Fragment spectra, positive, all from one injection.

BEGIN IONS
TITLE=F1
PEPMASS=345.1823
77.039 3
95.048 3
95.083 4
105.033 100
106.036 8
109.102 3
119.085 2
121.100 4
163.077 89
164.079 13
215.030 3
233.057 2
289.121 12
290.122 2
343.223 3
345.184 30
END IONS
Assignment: C15H31NaO5P+; most likely C15H31O5P as [M+Na]+. No structure assigned. Likely class: Organic phosphonic acids and derivatives. A better scan would help confirm this. Estimated probability 0.73. RT 6.5 min.
Structure candidates for C15H31O5P [M+Na]+, most likely first: butyl 3-dibutoxyphosphorylpropanoate, CCCCOC(=O)CCP(=O)(OCCCC)OCCCC, p=0.33 | butyl 2-dibutoxyphosphorylpropanoate, CCCCOC(=O)C(C)P(=O)(OCCCC)OCCCC, p=0.05 | none of these, p=0.62

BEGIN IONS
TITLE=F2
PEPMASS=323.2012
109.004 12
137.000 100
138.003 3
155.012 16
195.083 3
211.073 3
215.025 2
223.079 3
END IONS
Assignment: Likely butyl 3-dibutoxyphosphorylpropanoate, CCCCOC(=O)CCP(=O)(OCCCC)OCCCC (C15H31O5P, [M+H]+). Estimated probability 0.71. RT 6.5 min.
Structure candidates for C15H31O5P [M+H]+, most likely first: butyl 3-dibutoxyphosphorylpropanoate, CCCCOC(=O)CCP(=O)(OCCCC)OCCCC, p=0.71 | none of these, p=0.29

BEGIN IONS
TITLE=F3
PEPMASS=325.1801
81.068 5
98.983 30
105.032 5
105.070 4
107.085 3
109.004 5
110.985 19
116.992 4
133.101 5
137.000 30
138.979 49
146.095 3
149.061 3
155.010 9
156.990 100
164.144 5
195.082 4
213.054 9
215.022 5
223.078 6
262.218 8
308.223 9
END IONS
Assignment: C14H30O6P+; most likely C14H29O6P as [M+H]+. No structure assigned. Estimated probability 0.75. RT 6.5 min.
Structure candidates for C14H29O6P [M+H]+, most likely first: CCCCOC(=O)COP(=O)(OCCCC)OCCCC (in silico), p=0.10 | none of these, p=0.90

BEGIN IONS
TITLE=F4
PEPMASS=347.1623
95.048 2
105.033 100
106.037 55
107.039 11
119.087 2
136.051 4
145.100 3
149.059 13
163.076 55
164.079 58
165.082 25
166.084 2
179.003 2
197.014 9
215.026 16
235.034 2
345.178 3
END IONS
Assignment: Ion formula probably C14H29NaO6P+. A better scan would help confirm this. Estimated probability 0.72. RT 6.6 min.

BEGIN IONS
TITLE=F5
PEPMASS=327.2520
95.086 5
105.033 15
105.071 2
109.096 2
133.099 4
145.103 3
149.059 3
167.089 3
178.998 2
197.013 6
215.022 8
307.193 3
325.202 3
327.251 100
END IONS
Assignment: Fragments with one fitting formula: 95.086 C7H11+. Formula: undetermined. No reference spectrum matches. RT 6.6 min.

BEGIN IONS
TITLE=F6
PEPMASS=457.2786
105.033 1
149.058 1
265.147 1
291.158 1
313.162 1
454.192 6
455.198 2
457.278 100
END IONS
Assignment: Fragment formulas: 313.162 C14H26NaO6+, 149.058 C7H10NaO2+, 105.033 C7H5O+. The ion is C22H42NaO8+. RT 6.7 min.

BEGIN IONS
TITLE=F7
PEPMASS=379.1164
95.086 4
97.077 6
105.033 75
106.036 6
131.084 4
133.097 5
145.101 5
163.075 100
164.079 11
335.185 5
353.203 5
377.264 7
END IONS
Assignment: Peaks explained: 163.075 C10H11O2+, 105.033 C7H5O+. C20H20NaO6+; most likely C20H20O6 as [M+Na]+. No structure assigned. Likely class: Benzene and substituted derivatives. Estimated probability 0.79. RT 6.7 min.
Structure candidates for C20H20O6 [M+Na]+, most likely first: CC(COC(=O)C(C)OC(=O)c1ccccc1)OC(=O)c1ccccc1 (in silico), p=0.06 | CC(COC(=O)c1ccccc1)OC(=O)C(C)OC(=O)c1ccccc1 (in silico), p=0.04 | none of these, p=0.90

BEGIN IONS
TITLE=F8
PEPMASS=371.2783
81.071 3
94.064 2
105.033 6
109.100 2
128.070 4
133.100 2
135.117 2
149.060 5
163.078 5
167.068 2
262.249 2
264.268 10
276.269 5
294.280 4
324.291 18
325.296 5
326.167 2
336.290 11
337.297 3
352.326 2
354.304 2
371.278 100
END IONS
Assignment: Fragments with one fitting formula: 135.117 C10H15+, 81.071 C6H9+. Formula: undetermined. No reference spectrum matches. RT 6.7 min.

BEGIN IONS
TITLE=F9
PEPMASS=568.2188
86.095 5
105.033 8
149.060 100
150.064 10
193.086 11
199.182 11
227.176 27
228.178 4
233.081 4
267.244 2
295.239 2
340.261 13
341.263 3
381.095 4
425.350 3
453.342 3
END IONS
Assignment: C30H34NO10+; most likely C30H30O10 as [M+NH4]+. No structure assigned. Likely class: Benzene and substituted derivatives. A better scan would help confirm this. Estimated probability 0.90. RT 6.7 min.
Structure candidates for C30H30O10 [M+NH4]+, most likely first: O=C(OCCOCCOC(=O)c1ccccc1C(=O)OCCOCCOC(=O)c1ccccc1)c1ccccc1 (in silico), p=0.14 | O=C(OCCOCCOC(=O)c1ccc(C(=O)OCCOCCOC(=O)c2ccccc2)cc1)c1ccccc1 (in silico), p=0.05 | none of these, p=0.81

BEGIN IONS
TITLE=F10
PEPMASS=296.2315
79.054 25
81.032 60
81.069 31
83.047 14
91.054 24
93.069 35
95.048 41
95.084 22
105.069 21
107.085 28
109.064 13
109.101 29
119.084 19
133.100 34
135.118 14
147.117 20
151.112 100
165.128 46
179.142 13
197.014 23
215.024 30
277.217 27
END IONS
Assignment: Tentatively the lipid FA 18:3;O (C18H30O3, [M+H]+). The selected precursor is its M+1 isotope peak. Estimated probability 0.66. RT 6.8 min.

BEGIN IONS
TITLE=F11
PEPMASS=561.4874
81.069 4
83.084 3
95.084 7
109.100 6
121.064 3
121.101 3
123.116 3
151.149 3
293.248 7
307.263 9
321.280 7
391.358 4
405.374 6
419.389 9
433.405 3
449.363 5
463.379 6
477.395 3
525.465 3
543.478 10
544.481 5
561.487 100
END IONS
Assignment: Neutral losses: 2 H2O to 525.465. Ion formula probably C36H65O4+. A better scan would help confirm this. Estimated probability 0.88. RT 6.9 min.

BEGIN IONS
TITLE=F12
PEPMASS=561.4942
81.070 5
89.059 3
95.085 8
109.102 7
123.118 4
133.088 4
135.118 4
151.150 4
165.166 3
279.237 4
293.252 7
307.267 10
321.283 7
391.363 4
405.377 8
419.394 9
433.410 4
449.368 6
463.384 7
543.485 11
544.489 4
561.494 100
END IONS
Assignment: Neutral losses: H2O to 543.485. Fragments with one fitting formula: 135.118 C10H15+, 123.118 C9H15+, 109.102 C8H13+, 95.085 C7H11+, 89.059 C4H9O2+, 81.070 C6H9+. Possible markers: 89.059 (polyethylene glycol unit). Formula: undetermined. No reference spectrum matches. RT 6.9 min.

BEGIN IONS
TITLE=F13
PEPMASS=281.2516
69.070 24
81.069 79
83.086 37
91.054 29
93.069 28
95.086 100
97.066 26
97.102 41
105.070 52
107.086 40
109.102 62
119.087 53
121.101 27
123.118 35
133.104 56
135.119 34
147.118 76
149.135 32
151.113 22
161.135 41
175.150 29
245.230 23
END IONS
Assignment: Neutral losses: 2 H2O to 245.230. Ion formula probably C18H33O2+. Estimated probability 0.80. RT 6.9 min.

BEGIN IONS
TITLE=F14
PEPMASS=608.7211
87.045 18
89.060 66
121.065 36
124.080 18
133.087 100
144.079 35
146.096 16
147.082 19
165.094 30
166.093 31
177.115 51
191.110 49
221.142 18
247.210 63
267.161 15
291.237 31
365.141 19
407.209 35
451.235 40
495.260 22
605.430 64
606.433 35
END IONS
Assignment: Fragments with one fitting formula: 133.087 C6H13O3+, 89.060 C4H9O2+, 87.045 C4H7O2+. Possible markers: 133.087 (polyethylene glycol unit), 89.060 (polyethylene glycol unit). Formula: undetermined. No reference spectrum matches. RT 6.9 min.

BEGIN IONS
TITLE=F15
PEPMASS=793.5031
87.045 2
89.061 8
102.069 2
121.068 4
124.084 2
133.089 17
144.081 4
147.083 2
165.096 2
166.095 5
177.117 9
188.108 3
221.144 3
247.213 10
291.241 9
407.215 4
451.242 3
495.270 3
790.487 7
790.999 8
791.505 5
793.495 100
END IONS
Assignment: Fragments with one fitting formula: 144.081 C10H10N+, 89.061 C4H9O2+, 87.045 C4H7O2+. Possible markers: 89.061 (polyethylene glycol unit). Formula: undetermined. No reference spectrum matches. RT 6.9 min.

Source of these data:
Organism or sample type: Homo sapiens
MS platform: maXis
Study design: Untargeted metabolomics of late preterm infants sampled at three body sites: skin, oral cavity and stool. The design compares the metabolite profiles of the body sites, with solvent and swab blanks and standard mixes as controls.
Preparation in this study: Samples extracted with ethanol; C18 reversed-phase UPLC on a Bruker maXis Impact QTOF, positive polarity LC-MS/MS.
Material: feces
Clinical group: healthy late preterm infant
Method: C18 RP-UPLC maXis Impact positive mode
